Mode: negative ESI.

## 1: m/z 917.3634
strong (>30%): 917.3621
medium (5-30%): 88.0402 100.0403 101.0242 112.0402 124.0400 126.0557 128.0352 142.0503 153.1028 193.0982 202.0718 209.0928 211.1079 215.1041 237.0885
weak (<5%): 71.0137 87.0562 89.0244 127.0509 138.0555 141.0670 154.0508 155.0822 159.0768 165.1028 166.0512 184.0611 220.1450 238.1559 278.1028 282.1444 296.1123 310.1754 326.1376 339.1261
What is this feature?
Fragments with one fitting formula: 141.0670 C6H9N2O2-, 128.0352 C5H6NO3-, 112.0402 C5H6NO2-, 101.0242 C4H5O3-, 100.0403 C4H6NO2-, 89.0244 C3H5O3-, 88.0402 C3H6NO2-, 87.0562 C3H7N2O-, 71.0137 C3H3O2-. Collision energy 27.5.

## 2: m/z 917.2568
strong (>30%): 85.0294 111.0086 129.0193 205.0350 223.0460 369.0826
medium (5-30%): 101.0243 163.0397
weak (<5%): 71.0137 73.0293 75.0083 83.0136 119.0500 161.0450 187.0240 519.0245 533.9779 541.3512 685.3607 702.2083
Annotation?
Fragments with one fitting formula: 111.0086 C5H3O3-, 101.0243 C4H5O3-, 85.0294 C4H5O2-. Collision energy 27.5.

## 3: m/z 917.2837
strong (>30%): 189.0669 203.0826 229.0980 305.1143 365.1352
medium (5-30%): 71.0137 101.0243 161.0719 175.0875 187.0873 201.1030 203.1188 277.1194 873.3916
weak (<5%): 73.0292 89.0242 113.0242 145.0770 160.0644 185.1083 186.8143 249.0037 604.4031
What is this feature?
Fragments with one fitting formula: 101.0243 C4H5O3-, 71.0137 C3H3O2-. Collision energy 27.5.

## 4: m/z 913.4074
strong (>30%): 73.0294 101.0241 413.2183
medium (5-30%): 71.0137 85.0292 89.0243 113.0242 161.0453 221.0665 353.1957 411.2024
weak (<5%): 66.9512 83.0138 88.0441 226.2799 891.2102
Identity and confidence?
Fragments with one fitting formula: 113.0242 C5H5O3-, 101.0241 C4H5O3-, 89.0243 C3H5O3-, 85.0292 C4H5O2-, 73.0294 C3H5O2-, 71.0137 C3H3O2-. Collision energy 27.5.

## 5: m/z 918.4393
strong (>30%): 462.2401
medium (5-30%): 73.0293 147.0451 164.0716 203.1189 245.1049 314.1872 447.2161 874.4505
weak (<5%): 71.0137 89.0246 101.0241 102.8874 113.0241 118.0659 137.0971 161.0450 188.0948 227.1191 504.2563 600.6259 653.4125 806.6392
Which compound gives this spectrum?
Losses from the precursor: CO2 to 874.4505. Fragments with one fitting formula: 73.0293 C3H5O2-. Collision energy 27.5.

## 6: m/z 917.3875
strong (>30%): 873.3977 [C38H65O22- loss of CO2]
medium (5-30%): 71.0137 [C3H3O2-] 89.0242 [C3H5O3-] 101.0243 [C4H5O3-] 113.0244 [C5H5O3-] 161.0455 [C6H9O5-] 345.2278 [C18H33O6-] 507.2821 [C24H43O11-] 917.3901 [C39H65O24- precursor]
weak (<5%): 73.0293 85.0295 [C4H5O2-] 87.0087 95.0137 99.0089 111.0820 119.0348 [C4H7O4-] 125.0241 [C6H5O3-] 131.0353 139.0762 143.0347 [C6H7O4-] 197.0455 221.0664 327.2176 332.3455 422.0806 489.2701 [C24H41O10-] 549.2919 754.2933 831.3924
Which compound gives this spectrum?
Tentative composition C39H65O24-. (p = 0.58). Collision energy 27.5.

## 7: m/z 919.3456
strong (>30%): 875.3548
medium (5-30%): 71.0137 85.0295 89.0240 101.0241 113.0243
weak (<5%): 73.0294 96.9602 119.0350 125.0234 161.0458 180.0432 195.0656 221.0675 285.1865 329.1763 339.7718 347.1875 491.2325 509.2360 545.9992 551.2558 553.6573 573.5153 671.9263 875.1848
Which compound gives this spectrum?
Losses from the precursor: CO2 to 875.3548. Fragments with one fitting formula: 113.0243 C5H5O3-, 101.0241 C4H5O3-, 89.0240 C3H5O3-, 85.0295 C4H5O2-, 71.0137 C3H3O2-. Collision energy 27.5.

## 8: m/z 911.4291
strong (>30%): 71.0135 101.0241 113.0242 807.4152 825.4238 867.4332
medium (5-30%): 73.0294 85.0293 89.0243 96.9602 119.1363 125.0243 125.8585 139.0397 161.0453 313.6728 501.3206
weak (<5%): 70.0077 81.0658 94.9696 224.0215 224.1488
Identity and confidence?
The ion is C45H67O19-. Collision energy 27.5.

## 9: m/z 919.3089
strong (>30%): 208.0376 [C10H8O5-•] 223.0611 [C11H11O5-] 757.2556 [C34H45O19- loss of C6H10O5]
medium (5-30%): 149.0244 [C8H5O3-] 164.0477 [C9H8O3-•] 179.0712 [C10H11O3-] 919.3085 [C40H55O24- precursor]
weak (<5%): 71.0137 89.0243 101.0241 152.0114 163.0398 169.0512 193.0139 209.0818 533.1877
Annotation?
Tentative composition C40H55O24-. (p = 0.73). Collision energy 27.5.

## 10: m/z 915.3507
strong (>30%): 197.0455 [C9H9O5-] 569.1877 [C26H33O14-]
medium (5-30%): 153.0553 [C8H9O3-] 182.0221 [C8H6O5-•] 211.0609 [C10H11O5-] 239.0557 [C11H11O6-]
weak (<5%): 95.0430 138.0323 196.0373 224.0325 407.1347 [C20H23O9-] 679.4598 703.8428 811.5698
Which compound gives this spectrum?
Tentative composition C42H59O22-. (p = 0.81). Collision energy 27.5.

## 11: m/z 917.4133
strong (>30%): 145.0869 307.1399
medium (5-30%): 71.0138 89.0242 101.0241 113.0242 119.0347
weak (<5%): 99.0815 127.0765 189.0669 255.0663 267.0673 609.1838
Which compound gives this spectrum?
Fragments with one fitting formula: 145.0869 C7H13O3-, 113.0242 C5H5O3-, 101.0241 C4H5O3-, 89.0242 C3H5O3-, 71.0138 C3H3O2-. Collision energy 27.5.

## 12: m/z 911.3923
strong (>30%): 71.0136 [C3H3O2-] 73.0293 [C3H5O2-] 101.0243 [C4H5O3-] 113.0246 [C5H5O3-] 161.0454 [C6H9O5-] 411.2012
medium (5-30%): 80.8827 85.0293 [C4H5O2-] 89.0243 [C3H5O3-] 119.0346 [C4H7O4-] 137.0970 [C9H13O-] 149.0453 [C5H9O5-] 219.1995 221.0675 [C8H13O7-] 260.3162 301.9167 349.0946 [C17H17O8-] 351.1096 [C17H19O8-] 389.7411
Annotation?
Tentative composition C44H63O20-. (p = 0.78). Collision energy 27.5.
Chance of each structure for C22H32O10 [2M-H]-: CC1=CC(=O)CC(C)(C)C1C=CC(C)OC1OC(COC(=O)CC(=O)O)C(O)C(O)C1O (in silico) 18%; other 82%

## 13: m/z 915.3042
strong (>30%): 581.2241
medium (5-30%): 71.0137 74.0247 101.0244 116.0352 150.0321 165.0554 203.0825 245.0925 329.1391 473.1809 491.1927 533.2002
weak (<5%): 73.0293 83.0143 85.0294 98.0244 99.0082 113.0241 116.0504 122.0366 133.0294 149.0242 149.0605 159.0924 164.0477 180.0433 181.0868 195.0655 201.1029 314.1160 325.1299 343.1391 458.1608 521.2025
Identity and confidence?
Fragments with one fitting formula: 116.0352 C4H6NO3-, 101.0244 C4H5O3-, 74.0247 C2H4NO2-, 71.0137 C3H3O2-. Collision energy 27.5.

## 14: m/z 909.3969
strong (>30%): 71.0137 [C3H3O2-] 89.0243 [C3H5O3-] 101.0243 [C4H5O3-] 113.0242 [C5H5O3-] 865.4066 [C40H65O20- loss of CO2]
medium (5-30%): 73.0293 [C3H5O2-] 85.0294 [C4H5O2-] 97.0293 [C5H5O2-] 99.0085 [C4H3O3-] 119.0349 [C4H7O4-] 125.0245 [C6H5O3-] 143.0350 [C6H7O4-] 161.0451 [C6H9O5-] 179.0563 [C6H11O6-] 221.0676 [C8H13O7-] 805.3837 823.3961 [C38H63O19- loss of C3H2O3] 909.3975 [C41H65O22- precursor]
weak (<5%): 76.9327 83.0137 87.0085 90.1138 95.0138 131.0345 [C5H7O4-] 141.0195 263.0744 277.2180 [C18H29O2-] 337.2393 341.1068 564.4814
Identity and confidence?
Ion C41H65O22-, likely [M-H]- of C41H66O22; structure open. (p = 0.86). Collision energy 27.5.

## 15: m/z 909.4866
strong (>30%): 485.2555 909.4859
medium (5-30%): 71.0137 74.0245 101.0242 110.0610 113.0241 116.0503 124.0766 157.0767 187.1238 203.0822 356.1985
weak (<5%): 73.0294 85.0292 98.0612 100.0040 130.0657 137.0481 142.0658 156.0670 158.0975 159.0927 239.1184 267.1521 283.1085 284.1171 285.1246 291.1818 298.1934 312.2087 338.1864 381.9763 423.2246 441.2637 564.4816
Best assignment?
Fragments with one fitting formula: 116.0503 C8H6N-, 113.0241 C5H5O3-, 110.0610 C6H8NO-, 101.0242 C4H5O3-, 74.0245 C2H4NO2-, 71.0137 C3H3O2-. Collision energy 27.5.

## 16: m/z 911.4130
strong (>30%): 101.0242 [C4H5O3-] 393.2135 [C18H33O9-] 429.2131 [C21H33O9-]
medium (5-30%): 71.0137 [C3H3O2-] 73.0294 [C3H5O2-] 85.0294 [C4H5O2-] 89.0243 [C3H5O3-] 113.0243 [C5H5O3-] 119.0348 [C4H7O4-] 161.0453 [C6H9O5-] 189.1495 [C10H21O3-] 333.1909 351.2033 [C16H31O8-] 369.1917 [C19H29O7-] 387.2039 [C19H31O8-]
weak (<5%): 83.0137 86.0194 87.0089 87.0870 95.0137 112.0159 123.1047 125.0236 131.0348 145.0294 149.0456 152.0841 221.0659 225.1489 256.8299 408.3479
Best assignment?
Tentative composition C41H67O22-. (p = 0.76). Collision energy 27.5.

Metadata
Organism listed for the study: Selaginella moellendorffii
Instrument: Q Exactive
Study: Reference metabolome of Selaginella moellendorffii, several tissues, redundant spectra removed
